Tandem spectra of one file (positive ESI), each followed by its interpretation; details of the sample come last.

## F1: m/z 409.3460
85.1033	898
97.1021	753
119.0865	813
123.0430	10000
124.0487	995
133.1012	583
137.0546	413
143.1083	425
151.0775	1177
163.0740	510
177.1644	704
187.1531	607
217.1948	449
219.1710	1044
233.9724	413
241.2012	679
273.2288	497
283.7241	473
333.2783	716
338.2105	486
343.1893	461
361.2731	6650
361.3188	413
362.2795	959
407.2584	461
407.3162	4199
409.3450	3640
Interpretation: Best ion formula, uncertain: C29H45O+. A better scan would help confirm this. Much of the strong signal is not assigned to this ion. Observed at 10.0 min.

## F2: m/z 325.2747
82.0630	1125
85.1035	823
95.0859	1169 "C7H11+"
109.1028	1818 "C8H13+"
139.1132	1255 "C9H15O+"
151.1475	1125 "C11H19+"
153.0167	1169
163.1355	1472
182.1141	909
183.1403	2122
192.9135	823
234.2325	952
244.1018	995
249.2547	909
251.2431	823
260.0444	779
261.2240	2510 "C18H29O+ loss of C2H8O2"
266.2449	1862
269.1887	995
269.2442	1082
279.2330	10000 "C18H31O2+ loss of C2H6O"
280.2054	1125
306.1638	1125
306.2165	1646
308.2353	823
310.2695	1082
310.3109	823
325.2773	4458 "C20H37O3+ precursor"
Interpretation: Best ion formula, uncertain: C20H37O3+. (p = 0.57). Observed at 10.1 min.

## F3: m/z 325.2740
81.0708	793 "C6H9+"
83.0462	975
95.0852	2651 "C7H11+"
99.0838	1189
115.1068	1128
117.0380	1158
119.0826	854
125.0977	793 "C8H13O+"
135.1173	1860 "C10H15+"
141.1253	1494
153.1310	1738
156.1391	915
161.1343	1647 "C12H17+"
163.1092	823
163.1455	1128
167.1510	854
168.1470	823
181.1443	854
190.1711	762
219.0841	793
242.1656	975
261.2144	1525
266.2458	975
277.2150	854 "C18H29O2+ loss of C2H8O"
279.2351	10000 "C18H31O2+ loss of C2H6O"
280.2314	2073
311.3056	1006
325.2780	5366 "C20H37O3+ precursor"
Interpretation: Best ion formula, uncertain: C20H37O3+. (p = 0.83). Observed at 10.2 min.

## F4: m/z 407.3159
109.0752	490
123.0453	10000 "C7H7O2+"
124.0477	1060
137.1310	490
149.0582	1158
151.0769	1044 "C9H11O2+"
184.0742	457
231.1539	457
285.2230	555
333.2759	963
334.2791	408
337.1999	408
349.2061	457
361.2758	6655 "C23H37O3+ loss of C2H6O"
362.2710	669
363.2255	1109
363.2853	457
387.2934	440
405.2708	522
405.3433	571
405.4205	652
407.3143	4697 "C25H43O4+ precursor"
Interpretation: Best ion formula, uncertain: C25H43O4+. (p = 0.59). Observed at 10.1 min.

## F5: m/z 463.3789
83.0886	1142
97.0999	630 "C7H13+"
123.0465	1633
145.1002	610 "C11H13+"
165.0920	7993 "C10H13O2+"
166.0942	1161
175.1021	591
177.0700	591
188.1086	1043
191.1063	1456 "C12H15O2+"
192.1821	630
203.1054	768 "C13H15O2+"
205.1190	1594
216.1100	630
234.1631	748
271.0994	571
345.2782	610 "C23H37O2+"
349.2629	610
352.2207	670
359.2981	610 "C24H39O2+"
402.1809	630
427.3568	10000 "C29H47O2+ loss of 2 H2O"
428.3595	3682
428.7104	610
444.3517	610
445.3711	1201 "C29H49O3+ loss of H2O"
460.3432	1142
461.3238	3662
Interpretation: Best ion formula, uncertain: C29H51O4+. (p = 0.87). Observed at 10.1 min.

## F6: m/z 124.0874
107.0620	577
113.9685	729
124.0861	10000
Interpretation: Ion formula C6H10N3+; adduct and structure open. A better scan would help confirm this. Observed at 10.1 min.

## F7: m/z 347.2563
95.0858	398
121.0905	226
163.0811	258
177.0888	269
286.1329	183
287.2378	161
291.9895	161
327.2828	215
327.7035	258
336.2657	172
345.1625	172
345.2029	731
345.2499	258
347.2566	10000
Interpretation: Best ion formula, uncertain: C20H36NaO3+. A better scan would help confirm this. Observed at 10.1 min.

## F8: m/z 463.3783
165.0921	3215 "C10H13O2+"
166.0942	765
191.1047	491
203.1061	634 "C13H15O2+"
205.1266	597
289.2212	609
427.3583	10000 "C29H47O2+ loss of 2 H2O"
428.3614	1984
429.3618	591
445.3692	1418 "C29H49O3+ loss of H2O"
Interpretation: [M+H]+ of C29H50O4; a weak lead is Cc1c(C)c2c(c(C)c1O)CCC(C)(CCCC(C)CCCC(C)(O)CCCC(C)(C)O)O2 or something close to it. Class: Prenol lipids. (p = 0.51). Observed at 10.0 min.
Possible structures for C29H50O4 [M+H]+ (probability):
- 0.37 Cc1c(C)c2c(c(C)c1O)CCC(C)(CCCC(C)CCCC(C)(O)CCCC(C)(C)O)O2
- 0.10 CC1=C(C)C(=O)C(CCC(C)(O)CCCC(C)CCCC(C)CCCC(C)(C)O)=C(C)C1=O
- 0.09 Cc1c(C)c2c(c(C)c1O)CCC(C)(CCCC(C)CC(O)CC(C)CCCC(C)(C)O)O2
- 0.04 Cc1c(C)c2c(c(C)c1O)CC(O)C(C)(CCCC(C)CCCC(C)CCCC(C)CO)O2 (in silico)
- 0.40 something else

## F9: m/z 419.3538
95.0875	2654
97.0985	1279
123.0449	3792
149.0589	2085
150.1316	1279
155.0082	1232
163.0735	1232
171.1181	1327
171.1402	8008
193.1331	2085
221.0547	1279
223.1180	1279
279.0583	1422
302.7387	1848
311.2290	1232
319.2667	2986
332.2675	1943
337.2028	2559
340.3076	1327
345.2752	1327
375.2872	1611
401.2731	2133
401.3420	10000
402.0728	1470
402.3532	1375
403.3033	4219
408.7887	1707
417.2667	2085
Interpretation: Best ion formula, uncertain: C27H47O3+. Much of the strong signal is not assigned to this ion. Observed at 10.1 min.

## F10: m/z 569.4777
81.0581	1180
97.0636	1366 "C6H9O+"
97.1009	2827 "C7H13+"
111.1200	2671
121.1028	3230 "C9H13+"
123.1181	1646 "C9H15+"
135.1194	3665
139.1096	1460
145.0875	1305 "C7H13O3+"
151.1104	1366
153.1264	1242 "C10H17O+"
179.1431	1305 "C12H19O+"
193.1620	1398
217.1972	2112 "C16H25+"
235.2062	2949 "C16H27O+"
253.2184	10000 "C16H29O2+"
263.1866	1118 "C13H27O5+"
263.2343	1895
271.2304	8105
272.2352	1366
280.1527	1149
281.2469	9287 "C18H33O2+"
282.2550	2888
299.2569	4473 "C18H35O3+"
356.7894	2484
566.3458	1460
567.3060	1366
569.4713	1490
Interpretation: Best ion formula, uncertain: C34H65O6+. (p = 0.69). Observed at 10.1 min.

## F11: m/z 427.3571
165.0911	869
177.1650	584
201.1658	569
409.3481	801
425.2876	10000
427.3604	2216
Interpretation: Ion formula C29H47O2+; adduct and structure open. A better scan would help confirm this. Much of the strong signal is not assigned to this ion. Observed at 10.1 min.

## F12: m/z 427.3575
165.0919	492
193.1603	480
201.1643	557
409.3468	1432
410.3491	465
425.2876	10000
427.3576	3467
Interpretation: Ion formula C29H47O2+; adduct and structure open. Much of the strong signal is not assigned to this ion. Observed at 10.0 min.

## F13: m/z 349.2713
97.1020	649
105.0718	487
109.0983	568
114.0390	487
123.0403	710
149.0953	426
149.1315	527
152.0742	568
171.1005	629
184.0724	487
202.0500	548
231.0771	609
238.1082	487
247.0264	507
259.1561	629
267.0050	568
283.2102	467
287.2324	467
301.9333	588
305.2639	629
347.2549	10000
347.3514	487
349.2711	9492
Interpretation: Best ion formula, uncertain: C22H37O3+. A better scan would help confirm this. Observed at 10.0 min.

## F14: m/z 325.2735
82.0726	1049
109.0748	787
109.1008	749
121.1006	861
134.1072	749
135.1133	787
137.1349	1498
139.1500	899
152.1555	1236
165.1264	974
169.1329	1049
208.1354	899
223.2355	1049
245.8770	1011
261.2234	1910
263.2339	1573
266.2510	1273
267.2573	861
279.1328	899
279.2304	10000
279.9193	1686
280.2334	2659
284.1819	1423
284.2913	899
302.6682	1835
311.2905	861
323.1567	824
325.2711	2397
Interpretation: Best ion formula, uncertain: C20H37O3+. Much of the strong signal is not assigned to this ion. Observed at 10.2 min.

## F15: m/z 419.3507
95.0884	858
97.0984	670
111.1186	1019 "C8H15+"
123.0460	2198
124.0490	1501
137.0615	1823 "C8H9O2+"
149.0629	911
151.0775	563
164.0788	858
166.0730	697
171.1370	10000 "C10H19O2+"
181.0205	617
265.2585	590
297.2446	590 "C18H33O3+"
317.1798	831
331.2639	1849 "C22H35O2+ loss of C5H12O"
346.7515	1126
361.0842	885
369.2073	831
370.1974	563
373.2722	938
401.3440	3887 "C27H45O2+ loss of H2O"
401.9348	643
402.3588	1367
408.2513	670
417.1748	697
417.2549	831
417.3027	3486
Interpretation: Best ion formula, uncertain: C27H47O3+. A better scan would help confirm this. (p = 0.84). Observed at 10.0 min.

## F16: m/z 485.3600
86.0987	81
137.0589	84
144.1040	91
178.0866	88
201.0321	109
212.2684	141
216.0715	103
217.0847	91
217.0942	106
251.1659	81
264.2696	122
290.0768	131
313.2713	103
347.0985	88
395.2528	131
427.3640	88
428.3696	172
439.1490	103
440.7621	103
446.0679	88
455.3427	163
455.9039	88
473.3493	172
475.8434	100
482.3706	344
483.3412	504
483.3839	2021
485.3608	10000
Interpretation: Best ion formula, uncertain: C29H50NaO4+. Another ion of the same compound would help confirm this. Observed at 10.0 min.

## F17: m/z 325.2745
81.0727	2783
93.0696	1532 "C7H9+"
97.1018	1049 "C7H13+"
99.0807	4678 "C6H11O+"
113.0909	927
123.1158	1814 "C9H15+"
131.0824	1169
149.1335	2299 "C11H17+"
153.1330	1049
157.1245	1008
163.1469	2258
165.1285	927 "C11H17O+"
173.1291	1371
179.8494	1451
194.1622	968
210.1586	1250
227.2016	1290 "C14H27O2+ loss of C6H10O"
251.2382	1532 "C17H31O+ loss of C3H6O2"
261.2227	1169 "C18H29O+ loss of C2H8O2"
266.2870	1169
268.1477	1049
279.2329	10000 "C18H31O2+ loss of C2H6O"
280.2359	3347
290.1707	1492
300.2811	1774
301.9786	1250
303.3681	1169
325.2726	4275 "C20H37O3+ precursor"
Interpretation: Best ion formula, uncertain: C20H37O3+. (p = 0.90). Observed at 10.2 min.

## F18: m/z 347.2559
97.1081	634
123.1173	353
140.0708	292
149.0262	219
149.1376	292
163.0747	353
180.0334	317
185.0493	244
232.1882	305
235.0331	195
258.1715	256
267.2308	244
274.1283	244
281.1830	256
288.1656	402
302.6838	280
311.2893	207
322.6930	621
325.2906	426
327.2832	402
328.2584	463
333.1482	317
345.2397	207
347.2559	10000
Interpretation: Best ion formula, uncertain: C20H36NaO3+. A better scan would help confirm this. Observed at 10.1 min.

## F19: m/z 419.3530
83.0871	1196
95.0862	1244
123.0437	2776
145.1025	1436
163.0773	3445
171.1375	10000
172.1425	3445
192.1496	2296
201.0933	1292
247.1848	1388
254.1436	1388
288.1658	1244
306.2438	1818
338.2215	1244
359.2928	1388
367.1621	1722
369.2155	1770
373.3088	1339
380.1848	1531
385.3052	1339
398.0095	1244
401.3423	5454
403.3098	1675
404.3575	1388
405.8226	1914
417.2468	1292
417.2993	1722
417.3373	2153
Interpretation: Best ion formula, uncertain: C27H47O3+. Observed at 10.0 min.

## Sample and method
Organism or sample type: Mus musculus
Instrument: maXis
Preparation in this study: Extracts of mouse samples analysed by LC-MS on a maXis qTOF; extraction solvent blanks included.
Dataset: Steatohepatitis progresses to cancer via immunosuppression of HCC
